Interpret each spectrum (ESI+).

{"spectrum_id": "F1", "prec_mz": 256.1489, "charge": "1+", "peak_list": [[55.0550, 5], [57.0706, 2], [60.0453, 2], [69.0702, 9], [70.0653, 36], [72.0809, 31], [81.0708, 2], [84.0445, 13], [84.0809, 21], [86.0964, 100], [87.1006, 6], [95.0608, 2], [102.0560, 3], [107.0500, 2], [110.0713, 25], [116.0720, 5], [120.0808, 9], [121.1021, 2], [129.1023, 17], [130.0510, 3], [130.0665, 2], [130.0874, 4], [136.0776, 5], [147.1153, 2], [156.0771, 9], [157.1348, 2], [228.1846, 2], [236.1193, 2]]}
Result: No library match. No confident formula. Small ions: 86.0964 C5H12N+, 72.0809 C4H10N+, 70.0653 C4H8N+. Commonly read as 86.0964 (leucine or isoleucine immonium), 70.0653 (proline immonium), though other structures fit. Elutes at 1.9 min.

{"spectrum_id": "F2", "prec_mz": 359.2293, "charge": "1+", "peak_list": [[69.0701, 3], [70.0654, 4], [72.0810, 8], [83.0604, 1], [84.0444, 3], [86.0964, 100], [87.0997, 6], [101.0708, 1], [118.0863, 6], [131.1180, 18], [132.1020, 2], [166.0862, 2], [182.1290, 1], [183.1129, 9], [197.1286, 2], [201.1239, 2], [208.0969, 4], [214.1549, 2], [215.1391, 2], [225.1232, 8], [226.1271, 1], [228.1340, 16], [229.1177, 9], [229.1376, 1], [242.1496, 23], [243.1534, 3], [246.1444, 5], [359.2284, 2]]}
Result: Fragment formulas: 242.1496 C11H20N3O3+, 228.1340 C10H18N3O3+, 131.1180 C6H15N2O+, 86.0964 C5H12N+. Tentatively Ile-Gln-Val, CCC(C)C(N)C(=O)NC(CCC(N)=O)C(=O)NC(C(=O)O)C(C)C or a related isomer (C16H30N4O5, [M+H]+). Class: Carboxylic acids and derivatives. (p = 0.52). Elutes at 1.9 min.
Candidates for C16H30N4O5 [M+H]+, with the chance of each: Ile-Gln-Val, CCC(C)C(N)C(=O)NC(CCC(N)=O)C(=O)NC(C(=O)O)C(C)C: 0.38; Leu-Gln-Val, CC(C)CC(N)C(=O)NC(CCC(N)=O)C(=O)NC(C(=O)O)C(C)C: 0.11; not listed: 0.51

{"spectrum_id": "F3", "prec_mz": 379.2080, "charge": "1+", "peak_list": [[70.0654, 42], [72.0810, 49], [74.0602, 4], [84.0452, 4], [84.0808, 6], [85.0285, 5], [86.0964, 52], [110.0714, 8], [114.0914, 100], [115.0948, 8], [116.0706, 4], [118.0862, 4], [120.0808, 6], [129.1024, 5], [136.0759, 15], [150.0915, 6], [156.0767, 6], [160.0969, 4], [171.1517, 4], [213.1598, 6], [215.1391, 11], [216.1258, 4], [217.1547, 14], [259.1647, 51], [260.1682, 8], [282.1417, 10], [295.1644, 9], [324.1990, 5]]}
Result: Likely formula C16H30N2O8 ([M+H]+, ion C16H31N2O8+). A better scan would help confirm this. (p = 0.90). Elutes at 1.9 min.

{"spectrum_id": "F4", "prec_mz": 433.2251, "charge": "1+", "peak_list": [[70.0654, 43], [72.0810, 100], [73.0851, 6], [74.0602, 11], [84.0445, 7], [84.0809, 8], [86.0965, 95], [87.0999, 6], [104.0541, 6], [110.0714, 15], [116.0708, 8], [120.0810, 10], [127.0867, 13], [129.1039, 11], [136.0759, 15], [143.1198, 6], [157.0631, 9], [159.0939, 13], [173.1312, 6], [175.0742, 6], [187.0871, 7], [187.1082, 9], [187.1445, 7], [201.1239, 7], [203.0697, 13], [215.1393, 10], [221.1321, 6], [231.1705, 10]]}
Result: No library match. No confident formula. Small ions: 86.0965 C5H12N+, 72.0810 C4H10N+, 70.0654 C4H8N+. Commonly read as 86.0965 (leucine or isoleucine immonium), 70.0654 (proline immonium), though other structures fit. Elutes at 1.9 min.

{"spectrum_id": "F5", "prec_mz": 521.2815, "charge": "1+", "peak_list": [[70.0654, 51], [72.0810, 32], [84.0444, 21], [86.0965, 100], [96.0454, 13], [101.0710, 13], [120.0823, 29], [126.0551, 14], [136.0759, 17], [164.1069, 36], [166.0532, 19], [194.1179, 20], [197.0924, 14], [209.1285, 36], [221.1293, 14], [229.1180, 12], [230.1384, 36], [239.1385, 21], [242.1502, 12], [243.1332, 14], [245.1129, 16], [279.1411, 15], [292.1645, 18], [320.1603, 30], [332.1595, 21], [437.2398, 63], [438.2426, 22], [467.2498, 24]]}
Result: Tentative composition C22H41N4O10+. This ion alone may not settle the call. (p = 0.53). Elutes at 1.9 min.

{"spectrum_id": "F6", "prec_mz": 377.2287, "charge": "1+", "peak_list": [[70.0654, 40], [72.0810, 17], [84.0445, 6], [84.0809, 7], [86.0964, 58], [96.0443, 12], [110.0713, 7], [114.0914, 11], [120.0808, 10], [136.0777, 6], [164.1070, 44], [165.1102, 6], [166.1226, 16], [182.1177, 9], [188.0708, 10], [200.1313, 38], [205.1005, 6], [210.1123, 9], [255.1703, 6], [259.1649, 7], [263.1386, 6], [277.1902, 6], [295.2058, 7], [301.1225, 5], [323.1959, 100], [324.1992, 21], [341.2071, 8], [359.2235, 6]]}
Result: Assigned ions: 323.1959 C17H27N2O4+, 86.0964 C5H12N+. Likely formula C17H32N2O7 ([M+H]+, ion C17H33N2O7+). (p = 0.89). Elutes at 1.9 min.

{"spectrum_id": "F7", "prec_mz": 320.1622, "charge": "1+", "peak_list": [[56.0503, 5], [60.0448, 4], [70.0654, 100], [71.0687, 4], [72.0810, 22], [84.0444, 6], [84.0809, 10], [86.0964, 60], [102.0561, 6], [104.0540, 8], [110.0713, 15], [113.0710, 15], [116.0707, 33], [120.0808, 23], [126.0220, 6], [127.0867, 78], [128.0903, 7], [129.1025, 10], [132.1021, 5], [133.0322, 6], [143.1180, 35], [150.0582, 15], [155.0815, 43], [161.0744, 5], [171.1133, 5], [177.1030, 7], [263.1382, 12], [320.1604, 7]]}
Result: Peaks explained: 127.0867 C6H11N2O+, 86.0964 C5H12N+, 70.0654 C4H8N+. Tentative composition C16H22N3O4+. (p = 0.72). Elutes at 2.0 min.
Candidates for C16H21N3O4 [M+H]+, with the chance of each: Pro-Gly-Phe, O=C(CNC(=O)C1CCCN1)NC(Cc1ccccc1)C(=O)O: 0.13; Phe-Pro-Gly, NC(Cc1ccccc1)C(=O)N1CCCC1C(=O)NCC(=O)O: 0.08; Gly-Pro-Phe, NCC(=O)N1CCCC1C(=O)NC(Cc1ccccc1)C(=O)O: 0.06; not listed: 0.73

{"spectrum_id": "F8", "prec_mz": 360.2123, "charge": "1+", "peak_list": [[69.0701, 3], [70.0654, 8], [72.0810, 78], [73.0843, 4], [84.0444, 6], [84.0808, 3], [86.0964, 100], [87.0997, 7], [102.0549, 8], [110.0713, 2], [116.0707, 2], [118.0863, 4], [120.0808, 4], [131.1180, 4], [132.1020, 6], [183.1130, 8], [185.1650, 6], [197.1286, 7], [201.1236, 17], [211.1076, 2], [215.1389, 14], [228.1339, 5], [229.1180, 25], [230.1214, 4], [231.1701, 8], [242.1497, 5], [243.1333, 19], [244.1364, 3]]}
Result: Fragment formulas: 243.1333 C11H19N2O4+, 229.1180 C10H17N2O4+, 215.1389 C10H19N2O3+, 201.1236 C9H17N2O3+, 86.0964 C5H12N+, 72.0810 C4H10N+. Likely formula C16H29N3O6 ([M+H]+, ion C16H30N3O6+). (p = 1.00). Elutes at 2.0 min.
Candidates for C16H29N3O6 [M+H]+, with the chance of each: Val-Glu-Ile, CCC(C)C(NC(=O)C(CCC(=O)O)NC(=O)C(N)C(C)C)C(=O)O: 0.07; Glu-Val-Ile, CCC(C)C(NC(=O)C(NC(=O)C(N)CCC(=O)O)C(C)C)C(=O)O: 0.03; not listed: 0.90

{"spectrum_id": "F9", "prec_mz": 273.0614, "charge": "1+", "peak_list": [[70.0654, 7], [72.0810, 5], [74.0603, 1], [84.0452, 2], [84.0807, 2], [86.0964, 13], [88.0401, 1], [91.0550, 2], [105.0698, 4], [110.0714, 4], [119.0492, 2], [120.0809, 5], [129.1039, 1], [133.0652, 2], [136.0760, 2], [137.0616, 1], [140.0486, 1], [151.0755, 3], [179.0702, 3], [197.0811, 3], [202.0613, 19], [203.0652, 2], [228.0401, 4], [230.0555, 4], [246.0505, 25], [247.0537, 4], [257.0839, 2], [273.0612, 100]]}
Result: Main product ions: 246.0505 C11H8N3O4+, 202.0613 C10H8N3O2+. Likely formula C12H8N4O4 ([M+H]+, ion C12H9N4O4+). Class: Pteridines and derivatives. (p = 0.82). Elutes at 2.0 min.
Candidates for C12H8N4O4 [M+H]+, with the chance of each: 5-methyl-[1,3]benzodioxolo[5,6-g]pteridine-7,9-dione, Cn1c2nc(=O)[nH]c(=O)c-2nc2cc3c(cc21)OCO3: 0.10; 7-methyl-2,4-dioxo-1H-benzo[g]pteridine-8-carboxylic acid, Cc1cc2nc3c(=O)[nH]c(=O)[nH]c3nc2cc1C(=O)O: 0.08; 8-methyl-2,4-dioxo-1H-benzo[g]pteridine-7-carboxylic acid, Cc1cc2nc3[nH]c(=O)[nH]c(=O)c3nc2cc1C(=O)O: 0.07; not listed: 0.75

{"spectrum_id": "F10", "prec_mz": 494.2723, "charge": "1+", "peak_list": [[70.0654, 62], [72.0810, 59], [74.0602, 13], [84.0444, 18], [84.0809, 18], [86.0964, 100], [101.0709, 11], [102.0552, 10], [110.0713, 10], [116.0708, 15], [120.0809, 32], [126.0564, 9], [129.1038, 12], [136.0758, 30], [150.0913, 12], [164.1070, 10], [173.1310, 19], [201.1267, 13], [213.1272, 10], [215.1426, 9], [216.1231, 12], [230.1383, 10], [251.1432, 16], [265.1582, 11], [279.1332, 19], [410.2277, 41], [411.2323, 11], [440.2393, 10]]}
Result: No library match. Candidate ion formulas, none certain: C26H40NO8+ 0.14. Mass differences fit 3 H2O to 440.2393. Small ions: 86.0964 C5H12N+, 72.0810 C4H10N+, 70.0654 C4H8N+. Commonly read as 86.0964 (leucine or isoleucine immonium), 70.0654 (proline immonium), though other structures fit. Elutes at 2.0 min.

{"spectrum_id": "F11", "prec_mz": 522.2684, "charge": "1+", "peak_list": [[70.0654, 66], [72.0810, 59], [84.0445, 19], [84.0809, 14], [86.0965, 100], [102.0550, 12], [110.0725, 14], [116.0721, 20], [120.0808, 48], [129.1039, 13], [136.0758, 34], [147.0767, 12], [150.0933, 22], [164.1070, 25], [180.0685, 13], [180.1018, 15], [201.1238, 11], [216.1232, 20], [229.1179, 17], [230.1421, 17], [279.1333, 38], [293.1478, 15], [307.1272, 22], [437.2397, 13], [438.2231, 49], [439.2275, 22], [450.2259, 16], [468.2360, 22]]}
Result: Tentative composition C27H40NO9+. This spectrum alone may not be enough to confirm it. (p = 0.66). Elutes at 2.0 min.

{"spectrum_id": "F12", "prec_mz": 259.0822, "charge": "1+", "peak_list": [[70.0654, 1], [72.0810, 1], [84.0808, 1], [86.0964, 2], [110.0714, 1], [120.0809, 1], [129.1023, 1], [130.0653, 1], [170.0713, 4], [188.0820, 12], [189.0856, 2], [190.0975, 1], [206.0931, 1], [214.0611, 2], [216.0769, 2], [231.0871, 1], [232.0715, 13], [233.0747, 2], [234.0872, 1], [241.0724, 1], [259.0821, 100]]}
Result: Main product ions: 232.0715 C11H10N3O3+, 216.0769 C11H10N3O2+, 214.0611 C11H8N3O2+, 188.0820 C10H10N3O+, 170.0713 C10H8N3+, 130.0653 C9H8N+. Likely formula C12H10N4O3 ([M+H]+, ion C12H11N4O3+). Class: Pteridines and derivatives. (p = 0.85). Elutes at 2.0 min.
Candidates for C12H10N4O3 [M+H]+, with the chance of each: 11-hydroxylumichrome, Cc1cc2nc3[nH]c(=O)[nH]c(=O)c3nc2cc1CO: 0.17; 8-methoxy-7-methyl-1H-benzo[g]pteridine-2,4-dione, COc1cc2nc3[nH]c(=O)[nH]c(=O)c3nc2cc1C: 0.04; 8-(hydroxymethyl)-7-methyl-1H-benzo[g]pteridine-2,4-dione, Cc1cc2nc3c(=O)[nH]c(=O)nc-3[nH]c2cc1CO (in silico): 0.03; not listed: 0.76

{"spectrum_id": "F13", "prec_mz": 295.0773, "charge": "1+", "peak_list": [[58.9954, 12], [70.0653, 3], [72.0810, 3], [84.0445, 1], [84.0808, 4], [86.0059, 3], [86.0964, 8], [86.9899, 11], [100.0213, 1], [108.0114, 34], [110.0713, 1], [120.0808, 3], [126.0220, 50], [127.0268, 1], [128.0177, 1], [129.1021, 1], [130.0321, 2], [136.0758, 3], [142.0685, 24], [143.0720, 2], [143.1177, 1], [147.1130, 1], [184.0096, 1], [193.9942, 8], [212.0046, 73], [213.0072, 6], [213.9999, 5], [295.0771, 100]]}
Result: Peaks explained: 212.0046 C5H10NO4S2+, 126.0220 C2H8NO3S+, 108.0114 C2H6NO2S+. Likely formula C10H18N2O4S2 ([M+H]+, ion C10H19N2O4S2+). Class: Carboxylic acids and derivatives. (p = 0.81). Elutes at 2.0 min.
Candidates for C10H18N2O4S2 [M+H]+, with the chance of each: CCC(C)C1=NC(C(=O)NCCS(=O)(=O)O)CS1: 0.48; not listed: 0.52

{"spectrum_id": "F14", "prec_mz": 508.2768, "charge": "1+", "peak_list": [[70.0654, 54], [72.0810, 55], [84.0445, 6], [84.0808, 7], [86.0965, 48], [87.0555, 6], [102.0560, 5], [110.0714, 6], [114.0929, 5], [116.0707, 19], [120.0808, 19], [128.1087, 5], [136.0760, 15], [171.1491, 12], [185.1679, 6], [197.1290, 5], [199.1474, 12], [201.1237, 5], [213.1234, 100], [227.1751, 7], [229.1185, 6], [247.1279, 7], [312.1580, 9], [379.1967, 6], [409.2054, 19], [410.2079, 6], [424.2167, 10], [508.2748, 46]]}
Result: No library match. No confident formula. Small ions: 86.0965 C5H12N+, 72.0810 C4H10N+, 70.0654 C4H8N+. Commonly read as 86.0965 (leucine or isoleucine immonium), 70.0654 (proline immonium), though other structures fit. Elutes at 2.0 min.

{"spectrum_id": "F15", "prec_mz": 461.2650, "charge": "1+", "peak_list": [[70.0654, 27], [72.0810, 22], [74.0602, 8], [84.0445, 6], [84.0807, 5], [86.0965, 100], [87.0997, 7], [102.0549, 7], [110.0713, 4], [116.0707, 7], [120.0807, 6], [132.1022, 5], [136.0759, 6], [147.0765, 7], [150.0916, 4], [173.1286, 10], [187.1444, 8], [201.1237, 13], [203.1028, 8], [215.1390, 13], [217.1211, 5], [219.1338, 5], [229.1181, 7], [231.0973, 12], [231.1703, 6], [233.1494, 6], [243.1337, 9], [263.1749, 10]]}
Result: Likely formula C20H36N4O8 ([M+H]+, ion C20H37N4O8+). A better scan would help confirm this. (p = 0.77). Elutes at 2.0 min.

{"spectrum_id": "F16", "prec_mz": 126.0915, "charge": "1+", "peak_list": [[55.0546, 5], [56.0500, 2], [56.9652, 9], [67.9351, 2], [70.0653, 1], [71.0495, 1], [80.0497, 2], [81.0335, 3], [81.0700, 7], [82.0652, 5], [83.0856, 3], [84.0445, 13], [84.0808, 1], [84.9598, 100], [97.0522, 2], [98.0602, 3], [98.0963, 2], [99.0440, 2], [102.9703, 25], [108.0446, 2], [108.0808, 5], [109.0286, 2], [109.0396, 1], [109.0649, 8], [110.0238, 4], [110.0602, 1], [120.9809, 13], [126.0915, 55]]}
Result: Main product ions: 109.0649 C7H9O+, 84.0445 C4H6NO+, 82.0652 C5H8N+, 81.0700 C6H9+. Composition C7H12NO+; not identified further. Much of the strong signal is not assigned to this ion. Elutes at 2.0 min.

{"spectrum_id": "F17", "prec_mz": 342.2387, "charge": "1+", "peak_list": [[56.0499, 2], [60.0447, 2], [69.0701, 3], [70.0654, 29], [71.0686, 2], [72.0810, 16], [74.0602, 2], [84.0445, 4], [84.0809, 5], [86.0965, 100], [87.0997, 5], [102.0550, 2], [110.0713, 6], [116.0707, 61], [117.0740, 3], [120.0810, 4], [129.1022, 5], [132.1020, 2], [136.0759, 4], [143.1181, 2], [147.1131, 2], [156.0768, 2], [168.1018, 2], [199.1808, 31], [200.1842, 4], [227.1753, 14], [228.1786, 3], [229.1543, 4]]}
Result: Fragment formulas: 199.1808 C11H23N2O+, 116.0707 C5H10NO2+, 86.0965 C5H12N+, 70.0654 C4H8N+. Tentatively Ile-Ile-Pro, CCC(C)C(N)C(=O)NC(C(=O)N1CCCC1C(=O)O)C(C)CC or a related isomer (C17H31N3O4, [M+H]+). Class: Carboxylic acids and derivatives. (p = 0.52). Elutes at 2.0 min.
Candidates for C17H31N3O4 [M+H]+, with the chance of each: Ile-Ile-Pro, CCC(C)C(N)C(=O)NC(C(=O)N1CCCC1C(=O)O)C(C)CC: 0.25; Ile-Leu-Pro, CCC(C)C(N)C(=O)NC(CC(C)C)C(=O)N1CCCC1C(=O)O: 0.08; Leu-Ile-Pro, CCC(C)C(NC(=O)C(N)CC(C)C)C(=O)N1CCCC1C(=O)O: 0.05; Leu-Leu-Pro, CC(C)CC(N)C(=O)NC(CC(C)C)C(=O)N1CCCC1C(=O)O: 0.05; not listed: 0.57

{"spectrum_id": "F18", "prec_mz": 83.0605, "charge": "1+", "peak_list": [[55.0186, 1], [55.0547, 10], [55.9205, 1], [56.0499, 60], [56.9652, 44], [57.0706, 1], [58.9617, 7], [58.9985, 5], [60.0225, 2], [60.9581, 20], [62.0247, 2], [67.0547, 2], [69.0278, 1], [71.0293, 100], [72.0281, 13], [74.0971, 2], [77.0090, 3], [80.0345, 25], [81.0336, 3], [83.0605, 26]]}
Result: Composition C4H7N2+; not identified further. A better scan would help confirm this. Much of the strong signal is not assigned to this ion. Elutes at 2.1 min.

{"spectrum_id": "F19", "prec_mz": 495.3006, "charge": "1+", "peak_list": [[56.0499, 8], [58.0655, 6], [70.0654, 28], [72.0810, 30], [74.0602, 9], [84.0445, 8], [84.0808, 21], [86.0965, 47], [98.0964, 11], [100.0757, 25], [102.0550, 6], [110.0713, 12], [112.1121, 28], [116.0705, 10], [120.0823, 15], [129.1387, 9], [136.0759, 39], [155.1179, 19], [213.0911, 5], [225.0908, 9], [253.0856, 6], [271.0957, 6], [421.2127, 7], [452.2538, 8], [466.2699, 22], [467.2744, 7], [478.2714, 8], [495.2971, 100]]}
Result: Likely formula C28H38N4O4 ([M+H]+, ion C28H39N4O4+). A better scan would help confirm this. (p = 0.86). Elutes at 2.1 min.
Candidates for C28H38N4O4 [M+H]+, with the chance of each: O=C1CC2NCCCNCCCCN(CCCN1)C(=O)CCc1ccc(O)c(c1)Oc1ccc2cc1 (in silico): 0.10; O=C1CC(c2ccc(O)cc2)NCCCNCCCCN(C(=O)C=Cc2ccc(O)cc2)CCCN1: 0.03; not listed: 0.87

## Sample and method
Organism: Mus musculus
MS platform: Q-Exactive
Preparation in this study: Fecal pellets extracted with 50/50 water/methanol; LC-MS/MS on a Q-Exactive.
Run details: cage: 10; setting: In chamber; medium: high-fat diet; extract: 50/50 water/methanol; material: feces; genotype: LDLR knockout; treatment: intermittent hypoxia (IHH); time: collection 7; dose: 4 weeks; latitude and longitude as deposited: 32.84 N, 117.26 W
Data set: Mouse Fecal Metabolites
Repository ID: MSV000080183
